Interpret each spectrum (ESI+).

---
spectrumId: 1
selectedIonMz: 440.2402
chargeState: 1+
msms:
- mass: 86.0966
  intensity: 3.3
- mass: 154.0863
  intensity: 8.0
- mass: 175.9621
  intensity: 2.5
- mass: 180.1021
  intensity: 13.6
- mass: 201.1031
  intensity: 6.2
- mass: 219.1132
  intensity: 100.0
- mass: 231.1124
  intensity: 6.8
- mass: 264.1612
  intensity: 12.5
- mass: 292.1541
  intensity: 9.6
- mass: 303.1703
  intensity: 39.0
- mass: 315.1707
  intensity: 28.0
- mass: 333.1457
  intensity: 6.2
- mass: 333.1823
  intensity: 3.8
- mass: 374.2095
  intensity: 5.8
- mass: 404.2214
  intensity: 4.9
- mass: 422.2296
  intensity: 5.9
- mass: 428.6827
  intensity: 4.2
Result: Ion formula probably C21H34N3O7+. Another ion of the same compound would help confirm this. RT 2.2 min.
Assigned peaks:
  m/z 422.2296 C21H32N3O6+ (H2O lost)
  m/z 374.2095 C20H28N3O4+ (CH6O3 lost)
  m/z 315.1707 C18H23N2O3+ (C3H11NO4 lost)
  m/z 303.1703 C17H23N2O3+ (C4H11NO4 lost)
  m/z 292.1541 C16H22NO4+ (C5H12N2O3 lost)
  m/z 231.1124 C13H15N2O2+
  m/z 219.1132 C12H15N2O2+
  m/z 201.1031 C12H13N2O+
  m/z 180.1021 C10H14NO2+
  m/z 154.0863 C8H12NO2+

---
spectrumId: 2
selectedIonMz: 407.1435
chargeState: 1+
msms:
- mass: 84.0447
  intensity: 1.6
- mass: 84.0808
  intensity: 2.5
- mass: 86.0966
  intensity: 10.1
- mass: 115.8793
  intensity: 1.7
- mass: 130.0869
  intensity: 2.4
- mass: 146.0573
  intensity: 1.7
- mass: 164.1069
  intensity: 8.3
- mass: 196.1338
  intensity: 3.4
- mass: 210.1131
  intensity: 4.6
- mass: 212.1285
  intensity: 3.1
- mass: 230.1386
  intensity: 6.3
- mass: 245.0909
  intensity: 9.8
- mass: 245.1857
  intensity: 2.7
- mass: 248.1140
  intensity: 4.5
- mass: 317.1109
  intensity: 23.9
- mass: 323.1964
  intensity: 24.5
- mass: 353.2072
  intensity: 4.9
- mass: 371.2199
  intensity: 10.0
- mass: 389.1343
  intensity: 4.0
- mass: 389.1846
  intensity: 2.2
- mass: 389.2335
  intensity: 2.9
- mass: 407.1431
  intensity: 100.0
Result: Neutral losses: H2O to 389.1343, C6H10O5 to 245.0909. By mass alone: 130.0869 C6H12NO2+, 86.0966 C5H12N+, 84.0808 C5H10N+, 84.0447 C4H6NO+. Often a marker: 86.0966 (leucine or isoleucine immonium); isomers are possible. RT 1.6 min.

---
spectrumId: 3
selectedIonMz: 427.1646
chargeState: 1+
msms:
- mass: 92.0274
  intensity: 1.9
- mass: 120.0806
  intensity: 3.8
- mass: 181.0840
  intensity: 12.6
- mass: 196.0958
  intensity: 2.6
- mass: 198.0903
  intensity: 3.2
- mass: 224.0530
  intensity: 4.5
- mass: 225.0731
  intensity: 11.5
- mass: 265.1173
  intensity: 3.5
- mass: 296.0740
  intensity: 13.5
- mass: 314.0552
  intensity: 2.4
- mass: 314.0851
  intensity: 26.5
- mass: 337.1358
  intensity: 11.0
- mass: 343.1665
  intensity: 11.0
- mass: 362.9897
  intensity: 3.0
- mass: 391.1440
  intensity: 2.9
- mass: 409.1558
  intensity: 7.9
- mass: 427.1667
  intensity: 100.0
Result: Neutral losses: 2 H2O to 391.1440. By mass alone: 120.0806 C8H10N+. RT 1.6 min.

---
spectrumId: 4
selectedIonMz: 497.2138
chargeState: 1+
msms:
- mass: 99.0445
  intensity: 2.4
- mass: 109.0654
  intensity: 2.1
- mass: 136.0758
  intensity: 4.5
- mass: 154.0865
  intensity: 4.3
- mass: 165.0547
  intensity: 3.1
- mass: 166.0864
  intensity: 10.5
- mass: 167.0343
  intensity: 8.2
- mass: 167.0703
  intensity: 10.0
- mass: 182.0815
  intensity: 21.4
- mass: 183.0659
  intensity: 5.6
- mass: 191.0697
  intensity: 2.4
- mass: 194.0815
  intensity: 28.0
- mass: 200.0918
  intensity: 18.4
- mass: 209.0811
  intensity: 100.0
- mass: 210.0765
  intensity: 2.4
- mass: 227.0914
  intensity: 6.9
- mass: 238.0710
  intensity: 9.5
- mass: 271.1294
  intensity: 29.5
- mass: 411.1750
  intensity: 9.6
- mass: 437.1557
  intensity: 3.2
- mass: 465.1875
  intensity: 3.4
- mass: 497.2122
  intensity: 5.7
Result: Formula candidates: C23H33N2O10+ 0.51. If C23H33N2O10+: fragments: 271.1294 C12H19N2O5+, 238.0710 C11H12NO5+, 227.0914 C11H15O5+, 209.0811 C11H13O4+, 200.0918 C9H14NO4+, 194.0815 C10H12NO3+, 183.0659 C9H11O4+, 182.0815 C9H12NO3+, 167.0703 C9H11O3+, 167.0343 C8H7O4+, 166.0864 C9H12NO2+, 154.0865 C8H12NO2+, 136.0758 C8H10NO+. RT 2.3 min.

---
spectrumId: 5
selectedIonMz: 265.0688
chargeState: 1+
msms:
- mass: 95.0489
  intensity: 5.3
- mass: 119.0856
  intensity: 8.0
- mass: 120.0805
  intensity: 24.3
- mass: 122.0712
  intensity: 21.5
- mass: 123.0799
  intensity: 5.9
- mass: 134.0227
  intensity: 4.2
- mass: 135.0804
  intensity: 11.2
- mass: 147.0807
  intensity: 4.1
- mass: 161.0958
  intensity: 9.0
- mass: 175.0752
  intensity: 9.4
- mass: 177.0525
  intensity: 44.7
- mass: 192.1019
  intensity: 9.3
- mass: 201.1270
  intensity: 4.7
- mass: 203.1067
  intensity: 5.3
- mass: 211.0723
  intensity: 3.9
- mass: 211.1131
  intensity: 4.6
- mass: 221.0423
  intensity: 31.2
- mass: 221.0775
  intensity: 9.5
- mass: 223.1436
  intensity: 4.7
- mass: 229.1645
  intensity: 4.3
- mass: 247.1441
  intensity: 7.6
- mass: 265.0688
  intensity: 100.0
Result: By mass alone: 135.0804 C9H11O+, 122.0712 C6H8N3+, 119.0856 C9H11+. RT 1.6 min.

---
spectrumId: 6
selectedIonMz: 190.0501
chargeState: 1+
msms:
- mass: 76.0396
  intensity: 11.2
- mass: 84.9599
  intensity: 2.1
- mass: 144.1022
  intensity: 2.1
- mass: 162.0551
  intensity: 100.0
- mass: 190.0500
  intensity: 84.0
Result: [M+H]+ of C10H7NO3; best candidate, uncertain: Kynurenic acid, O=C(O)c1cc(=O)c2ccccc2[nH]1. RT 1.5 min.
Candidates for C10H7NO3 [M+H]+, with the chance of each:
  Kynurenic acid, O=C(O)c1cc(=O)c2ccccc2[nH]1 (0.53)
  (8-hydroxyquinolin-2-yl) formate, O=COc1ccc2cccc(O)c2n1 (0.05)
  not listed (0.42)
Assigned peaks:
  m/z 190.0500 precursor
  m/z 162.0551 C9H8NO2+ (CO lost)

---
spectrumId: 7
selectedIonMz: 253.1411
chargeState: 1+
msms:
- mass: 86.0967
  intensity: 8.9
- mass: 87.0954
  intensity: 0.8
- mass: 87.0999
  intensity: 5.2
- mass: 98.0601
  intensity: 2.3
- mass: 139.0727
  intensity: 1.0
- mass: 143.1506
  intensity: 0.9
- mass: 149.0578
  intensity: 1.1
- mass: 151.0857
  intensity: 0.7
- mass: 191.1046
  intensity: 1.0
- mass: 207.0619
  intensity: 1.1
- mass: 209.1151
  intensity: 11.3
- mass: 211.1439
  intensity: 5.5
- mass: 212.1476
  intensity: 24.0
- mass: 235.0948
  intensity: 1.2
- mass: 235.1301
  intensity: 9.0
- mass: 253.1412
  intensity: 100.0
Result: Neutral losses: H2O to 235.1301. By mass alone: 86.0967 C5H12N+. Often a marker: 86.0967 (leucine or isoleucine immonium); isomers are possible. RT 2.2 min.

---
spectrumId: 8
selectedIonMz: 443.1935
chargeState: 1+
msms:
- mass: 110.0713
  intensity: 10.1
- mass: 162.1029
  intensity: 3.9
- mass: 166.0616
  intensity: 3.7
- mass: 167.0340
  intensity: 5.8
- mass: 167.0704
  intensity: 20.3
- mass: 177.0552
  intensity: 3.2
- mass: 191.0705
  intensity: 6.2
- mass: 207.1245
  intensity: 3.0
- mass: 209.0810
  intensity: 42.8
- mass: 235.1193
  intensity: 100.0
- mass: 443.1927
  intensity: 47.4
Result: Formula candidates: C22H27N4O6+ 0.57. The first would be C22H26N4O6 as [M+H]+. If C22H27N4O6+: fragments: 235.1193 C11H15N4O2+, 209.0810 C11H13O4+, 191.0705 C11H11O3+, 167.0704 C9H11O3+, 167.0340 C8H7O4+, 110.0713 C5H8N3+. RT 1.9 min.

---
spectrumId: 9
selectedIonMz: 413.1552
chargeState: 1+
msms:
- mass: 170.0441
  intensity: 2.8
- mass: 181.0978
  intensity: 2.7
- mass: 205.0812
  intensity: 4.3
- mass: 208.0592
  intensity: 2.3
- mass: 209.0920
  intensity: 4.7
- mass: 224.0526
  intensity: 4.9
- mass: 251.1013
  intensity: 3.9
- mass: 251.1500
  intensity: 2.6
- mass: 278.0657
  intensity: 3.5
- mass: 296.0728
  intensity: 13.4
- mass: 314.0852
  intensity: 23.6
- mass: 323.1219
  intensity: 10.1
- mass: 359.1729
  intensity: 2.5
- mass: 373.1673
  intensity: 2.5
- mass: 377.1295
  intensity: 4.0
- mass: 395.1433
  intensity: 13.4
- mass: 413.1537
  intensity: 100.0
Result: Neutral losses: C6H10O5 to 251.1013. RT 0.6 min.

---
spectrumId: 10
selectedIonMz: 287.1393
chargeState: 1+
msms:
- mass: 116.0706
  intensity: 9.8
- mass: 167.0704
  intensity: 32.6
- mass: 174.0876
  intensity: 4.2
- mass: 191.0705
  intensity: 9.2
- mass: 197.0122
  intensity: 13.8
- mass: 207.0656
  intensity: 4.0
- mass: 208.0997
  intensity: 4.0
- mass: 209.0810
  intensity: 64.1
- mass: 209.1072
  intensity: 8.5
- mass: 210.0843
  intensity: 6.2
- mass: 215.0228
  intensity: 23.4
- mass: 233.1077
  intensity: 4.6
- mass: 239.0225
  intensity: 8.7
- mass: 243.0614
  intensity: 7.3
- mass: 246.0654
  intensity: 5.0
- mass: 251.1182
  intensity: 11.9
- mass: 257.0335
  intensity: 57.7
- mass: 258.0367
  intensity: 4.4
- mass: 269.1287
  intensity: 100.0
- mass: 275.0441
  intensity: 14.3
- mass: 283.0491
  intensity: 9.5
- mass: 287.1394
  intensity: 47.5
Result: Likely formula C16H18N2O3 ([M+H]+, ion C16H19N2O3+). RT 2.1 min.

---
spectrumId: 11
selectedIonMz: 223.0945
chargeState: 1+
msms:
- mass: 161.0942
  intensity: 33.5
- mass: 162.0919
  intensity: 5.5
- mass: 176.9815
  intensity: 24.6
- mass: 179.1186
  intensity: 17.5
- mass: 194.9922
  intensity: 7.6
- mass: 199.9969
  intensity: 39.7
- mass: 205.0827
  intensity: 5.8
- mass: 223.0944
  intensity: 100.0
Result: Likely formula C10H16O4 ([M+Na]+, ion C10H16NaO4+). RT 1.8 min.

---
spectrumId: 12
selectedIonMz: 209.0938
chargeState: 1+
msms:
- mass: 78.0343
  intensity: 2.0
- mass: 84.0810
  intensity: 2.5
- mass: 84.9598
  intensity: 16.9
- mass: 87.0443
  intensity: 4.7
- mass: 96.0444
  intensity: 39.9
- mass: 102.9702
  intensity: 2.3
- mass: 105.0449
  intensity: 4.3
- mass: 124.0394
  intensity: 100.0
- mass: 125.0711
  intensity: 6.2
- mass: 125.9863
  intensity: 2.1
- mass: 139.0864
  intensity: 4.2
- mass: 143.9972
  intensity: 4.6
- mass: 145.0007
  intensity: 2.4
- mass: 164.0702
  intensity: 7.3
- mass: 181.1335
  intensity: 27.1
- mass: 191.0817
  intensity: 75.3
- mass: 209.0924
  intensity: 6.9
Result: Likely formula C10H12N2O3 ([M+H]+, ion C10H13N2O3+). RT 1.9 min.
Assigned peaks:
  m/z 209.0924 precursor
  m/z 191.0817 C10H11N2O2+ (H2O lost)
  m/z 164.0702 C9H10NO2+ (CH3NO lost)
  m/z 139.0864 C7H11N2O+ (C3H2O2 lost)
  m/z 125.0711 C6H9N2O+ (C4H4O2 lost)
  m/z 124.0394 C6H6NO2+ (C4H7NO lost)
  m/z 105.0449 C6H5N2+ (C4H8O3 lost)
  m/z 96.0444 C5H6NO+ (C5H7NO2 lost)
  m/z 87.0443 C4H7O2+ (C6H6N2O lost)

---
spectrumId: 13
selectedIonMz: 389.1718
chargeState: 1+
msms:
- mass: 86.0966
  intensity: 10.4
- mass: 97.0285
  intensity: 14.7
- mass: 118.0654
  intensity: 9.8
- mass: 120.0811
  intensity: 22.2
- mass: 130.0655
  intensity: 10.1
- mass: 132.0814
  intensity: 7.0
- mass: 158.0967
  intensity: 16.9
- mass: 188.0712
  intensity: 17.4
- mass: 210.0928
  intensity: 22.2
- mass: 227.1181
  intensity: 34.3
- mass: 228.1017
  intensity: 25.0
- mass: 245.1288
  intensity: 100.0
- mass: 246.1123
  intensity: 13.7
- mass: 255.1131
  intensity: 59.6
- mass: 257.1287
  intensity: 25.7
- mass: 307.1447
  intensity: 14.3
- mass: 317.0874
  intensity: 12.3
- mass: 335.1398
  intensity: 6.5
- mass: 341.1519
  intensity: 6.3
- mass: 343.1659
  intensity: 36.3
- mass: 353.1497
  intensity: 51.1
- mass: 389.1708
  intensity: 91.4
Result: Formula candidates: C20H25N2O6+ 0.78. The first would be C20H24N2O6 as [M+H]+. If C20H25N2O6+: assigned ions: 353.1497 C20H21N2O4+, 343.1659 C19H23N2O4+, 335.1398 C20H19N2O3+, 307.1447 C19H19N2O2+, 257.1287 C15H17N2O2+, 255.1131 C15H15N2O2+, 246.1123 C14H16NO3+, 245.1288 C14H17N2O2+, 228.1017 C14H14NO2+, 227.1181 C14H15N2O+, 188.0712 C11H10NO2+, 158.0967 C11H12N+, 132.0814 C9H10N+, 130.0655 C9H8N+, 120.0811 C8H10N+, 118.0654 C8H8N+, 97.0285 C5H5O2+, 86.0966 C5H12N+. Neutral losses: 2 H2O to 353.1497, CH2O2 to 343.1659, C5H8O4 to 257.1287, C6H10O5 to 227.1181. RT 2.3 min.

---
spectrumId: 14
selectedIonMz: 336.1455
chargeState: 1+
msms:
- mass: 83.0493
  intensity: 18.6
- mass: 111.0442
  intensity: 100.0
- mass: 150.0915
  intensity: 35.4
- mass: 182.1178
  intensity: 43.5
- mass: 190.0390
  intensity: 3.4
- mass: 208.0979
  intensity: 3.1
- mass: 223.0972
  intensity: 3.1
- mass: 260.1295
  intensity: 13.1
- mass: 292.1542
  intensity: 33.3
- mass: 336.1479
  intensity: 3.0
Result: Formula candidates: C17H22NO6+ 0.55. If C17H22NO6+: main product ions: 292.1542 C16H22NO4+, 260.1295 C15H18NO3+, 182.1178 C10H16NO2+, 150.0915 C9H12NO+, 111.0442 C6H7O2+, 83.0493 C5H7O+. RT 2.3 min.

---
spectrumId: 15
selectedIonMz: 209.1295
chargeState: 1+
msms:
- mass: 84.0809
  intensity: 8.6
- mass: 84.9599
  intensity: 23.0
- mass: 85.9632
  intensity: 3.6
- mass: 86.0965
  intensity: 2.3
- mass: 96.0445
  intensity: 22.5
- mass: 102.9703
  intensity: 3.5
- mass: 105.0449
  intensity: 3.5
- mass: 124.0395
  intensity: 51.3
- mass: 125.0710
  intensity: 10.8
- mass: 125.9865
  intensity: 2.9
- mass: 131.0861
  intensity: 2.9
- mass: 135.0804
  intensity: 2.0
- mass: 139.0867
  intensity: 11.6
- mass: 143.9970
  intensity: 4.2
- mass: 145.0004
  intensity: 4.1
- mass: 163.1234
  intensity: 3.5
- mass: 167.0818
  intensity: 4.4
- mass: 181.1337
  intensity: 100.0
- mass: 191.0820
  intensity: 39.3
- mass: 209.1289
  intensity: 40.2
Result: Neutral losses: CO to 181.1337. By mass alone: 139.0867 C7H11N2O+, 125.0710 C6H9N2O+, 124.0395 C6H6NO2+, 96.0445 C5H6NO+, 84.0809 C5H10N+. RT 1.9 min.

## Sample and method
Source: Bacillus subtilis
Mass spectrometer: Q Exactive
Study: Bacillus-Fungus interaction IV
Accession: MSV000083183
